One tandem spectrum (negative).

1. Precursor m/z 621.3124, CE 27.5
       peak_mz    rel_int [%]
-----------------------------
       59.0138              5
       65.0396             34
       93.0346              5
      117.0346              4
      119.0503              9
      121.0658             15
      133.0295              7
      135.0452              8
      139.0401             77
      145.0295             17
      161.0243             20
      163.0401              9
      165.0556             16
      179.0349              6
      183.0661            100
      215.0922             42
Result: Low-mass fragments fit 139.0401 C7H7O3-, 121.0658 C8H9O-, 93.0346 C6H5O-, 65.0396 C5H5-.

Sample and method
Organism listed for the study: Forsythia viridissima
MS platform: Q Exactive
Dataset: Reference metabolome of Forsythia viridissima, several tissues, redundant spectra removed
